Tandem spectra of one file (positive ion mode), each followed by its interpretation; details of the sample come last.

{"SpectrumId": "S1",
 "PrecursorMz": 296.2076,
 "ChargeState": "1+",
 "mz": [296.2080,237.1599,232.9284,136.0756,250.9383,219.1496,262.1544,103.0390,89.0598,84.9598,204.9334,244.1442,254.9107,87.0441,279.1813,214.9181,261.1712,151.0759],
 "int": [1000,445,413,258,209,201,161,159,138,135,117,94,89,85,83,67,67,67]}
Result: Neutral losses: NH3 to 279.1813, H2O + NH3 to 261.1712. By mass alone: 89.0598 C4H9O2+, 87.0441 C4H7O2+. Eluted at 104 s.

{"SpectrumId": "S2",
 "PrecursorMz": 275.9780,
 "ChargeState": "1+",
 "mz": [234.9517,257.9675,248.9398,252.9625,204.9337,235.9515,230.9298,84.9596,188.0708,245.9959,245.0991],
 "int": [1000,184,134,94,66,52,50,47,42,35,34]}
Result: Likely inorganic or metal-containing ion. Eluted at 104 s.

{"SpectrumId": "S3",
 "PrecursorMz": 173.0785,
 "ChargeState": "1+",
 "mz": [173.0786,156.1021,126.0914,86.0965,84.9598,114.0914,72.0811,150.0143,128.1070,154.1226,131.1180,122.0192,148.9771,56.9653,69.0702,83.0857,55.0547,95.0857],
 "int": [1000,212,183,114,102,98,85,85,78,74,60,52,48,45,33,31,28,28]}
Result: Not annotated. Eluted at 104 s.

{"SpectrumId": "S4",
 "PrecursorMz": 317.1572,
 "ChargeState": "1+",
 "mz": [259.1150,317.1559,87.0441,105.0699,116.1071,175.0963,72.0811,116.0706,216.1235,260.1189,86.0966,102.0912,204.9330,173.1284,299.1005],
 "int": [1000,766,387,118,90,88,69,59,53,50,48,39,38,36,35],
 "assignment": ["C10H20NaO6+ (loss of C3H6O)","precursor","C4H7O2+","C8H9+","","C8H15O4+ (loss of C5H11NaO3)","","","","","","","","",""]}
Result: Ion C13H26NaO7+, likely [M+Na]+ of C13H26O7; structure open. This ion alone may not settle the call. Eluted at 105 s.

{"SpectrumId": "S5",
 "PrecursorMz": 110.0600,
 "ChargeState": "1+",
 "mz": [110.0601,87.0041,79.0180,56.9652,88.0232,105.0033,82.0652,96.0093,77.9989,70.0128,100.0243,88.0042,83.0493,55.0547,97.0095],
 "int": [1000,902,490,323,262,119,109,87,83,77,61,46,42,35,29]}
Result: The ion is C6H8NO+. Possibly formed in the source. Much of the strong signal is not assigned to this ion. Eluted at 105 s.

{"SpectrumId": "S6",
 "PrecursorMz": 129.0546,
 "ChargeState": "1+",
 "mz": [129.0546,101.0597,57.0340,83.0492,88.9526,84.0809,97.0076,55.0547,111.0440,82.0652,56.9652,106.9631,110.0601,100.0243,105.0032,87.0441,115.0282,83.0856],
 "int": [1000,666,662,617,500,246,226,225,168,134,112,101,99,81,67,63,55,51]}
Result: Neutral losses: H2O to 111.0440, CO to 101.0597, CH2O2 to 83.0492, C2H2O3 to 55.0547. By mass alone: 111.0440 C6H7O2+, 101.0597 C5H9O2+, 87.0441 C4H7O2+, 83.0492 C5H7O+, 57.0340 C3H5O+, 55.0547 C4H7+. Eluted at 105 s.

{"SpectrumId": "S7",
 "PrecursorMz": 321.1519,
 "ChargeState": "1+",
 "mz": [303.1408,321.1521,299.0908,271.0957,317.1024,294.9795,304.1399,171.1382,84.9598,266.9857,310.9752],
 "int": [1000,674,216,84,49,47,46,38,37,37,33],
 "assignment": ["C12H24NaO7+ (loss of H2O)","precursor","","","","","","","","",""]}
Result: Best ion formula, uncertain: C12H26NaO8+. This ion alone may not settle the call. Eluted at 106 s.

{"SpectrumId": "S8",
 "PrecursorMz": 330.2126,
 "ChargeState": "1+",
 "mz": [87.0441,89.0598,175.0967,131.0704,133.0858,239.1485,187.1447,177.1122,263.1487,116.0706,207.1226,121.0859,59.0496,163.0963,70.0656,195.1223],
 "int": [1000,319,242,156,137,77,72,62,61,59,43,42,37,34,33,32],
 "assignment": ["C4H7O2+","C4H9O2+","C8H15O4+ (loss of C5H17NO4)","C6H11O3+ (loss of C7H21NO5)","","C10H23O6+ (loss of C3H9NO2)","","C8H17O4+ (loss of C5H15NO4)","C12H23O6+ (loss of CH9NO2)","C5H10NO2+","","C5H13O3+","","","",""]}
Result: Best ion formula, uncertain: C13H32NO8+. This ion alone may not settle the call. Eluted at 106 s.

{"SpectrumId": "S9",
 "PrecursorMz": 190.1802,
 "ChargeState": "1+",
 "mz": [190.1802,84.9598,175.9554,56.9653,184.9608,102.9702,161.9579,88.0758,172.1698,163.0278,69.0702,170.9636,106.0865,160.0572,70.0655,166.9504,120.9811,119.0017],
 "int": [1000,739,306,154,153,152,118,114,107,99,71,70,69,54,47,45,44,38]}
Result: Ion C10H24NO2+, likely [M+NH4]+ of C10H20O2; structure open. Much of the strong signal is not assigned to this ion. Eluted at 106 s.

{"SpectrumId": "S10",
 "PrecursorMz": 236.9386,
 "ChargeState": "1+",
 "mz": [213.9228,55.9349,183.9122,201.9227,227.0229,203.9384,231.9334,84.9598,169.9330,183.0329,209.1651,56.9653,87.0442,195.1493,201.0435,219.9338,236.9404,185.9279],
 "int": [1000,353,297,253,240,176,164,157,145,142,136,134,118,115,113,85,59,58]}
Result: Likely inorganic or metal-containing ion. Eluted at 107 s.

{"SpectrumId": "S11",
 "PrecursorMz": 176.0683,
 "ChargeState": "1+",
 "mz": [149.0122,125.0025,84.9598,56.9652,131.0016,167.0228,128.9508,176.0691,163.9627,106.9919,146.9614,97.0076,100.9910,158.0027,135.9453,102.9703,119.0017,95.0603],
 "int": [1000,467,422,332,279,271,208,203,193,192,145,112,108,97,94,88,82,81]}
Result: Best ion formula, uncertain: C8H11NNaO2+. This ion alone may not settle the call. Much of the strong signal is not assigned to this ion. Eluted at 107 s.

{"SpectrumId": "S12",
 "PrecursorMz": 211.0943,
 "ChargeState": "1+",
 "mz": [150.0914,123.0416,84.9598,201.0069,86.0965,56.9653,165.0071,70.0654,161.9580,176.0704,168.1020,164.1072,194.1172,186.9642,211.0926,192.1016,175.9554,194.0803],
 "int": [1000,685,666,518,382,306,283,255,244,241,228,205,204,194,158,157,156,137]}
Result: By mass alone: 70.0654 C4H8N+. Eluted at 107 s.

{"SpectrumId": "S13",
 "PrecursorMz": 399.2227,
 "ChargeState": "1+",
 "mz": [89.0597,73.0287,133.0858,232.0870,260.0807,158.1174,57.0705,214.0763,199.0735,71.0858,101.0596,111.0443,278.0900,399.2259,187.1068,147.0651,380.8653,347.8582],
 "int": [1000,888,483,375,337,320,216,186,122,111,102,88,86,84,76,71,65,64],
 "assignment": ["C4H9O2+","C3H5O2+","","","","","C4H9+","","","C5H11+","C5H9O2+","C6H7O2+","","precursor","","C6H11O4+","",""]}
Result: Best ion formula, uncertain: C17H35O10+. Eluted at 108 s.
Structure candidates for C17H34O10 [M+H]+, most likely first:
- 0.13 O=C(O)CCOCCOCCOCCOCCOCCOCCOCCO
- 0.87 none of these

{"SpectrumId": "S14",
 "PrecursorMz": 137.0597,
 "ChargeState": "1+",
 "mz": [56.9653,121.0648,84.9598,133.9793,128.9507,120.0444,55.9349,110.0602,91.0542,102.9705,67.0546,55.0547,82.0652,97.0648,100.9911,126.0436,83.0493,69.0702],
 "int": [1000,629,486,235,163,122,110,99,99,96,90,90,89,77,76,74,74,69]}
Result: Ion C8H9O2+, likely [M+H]+ of C8H8O2; structure open. Much of the strong signal is not assigned to this ion. Eluted at 108 s.

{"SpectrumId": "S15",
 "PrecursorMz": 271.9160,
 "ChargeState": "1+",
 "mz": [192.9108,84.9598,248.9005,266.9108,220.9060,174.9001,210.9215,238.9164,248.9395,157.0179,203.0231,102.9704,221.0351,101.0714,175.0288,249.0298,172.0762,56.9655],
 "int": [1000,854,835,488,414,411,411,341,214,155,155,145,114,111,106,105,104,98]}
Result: Likely inorganic or metal-containing ion. Eluted at 109 s.

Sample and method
Species: Homo sapiens
MS platform: Q Exactive
Study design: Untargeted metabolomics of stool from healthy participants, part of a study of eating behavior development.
Material: stool
Method: C18 RP-UHPLC, Q Exactive, positive mode
Extract: ethanol-water (9:1)
Clinical group: healthy
Title: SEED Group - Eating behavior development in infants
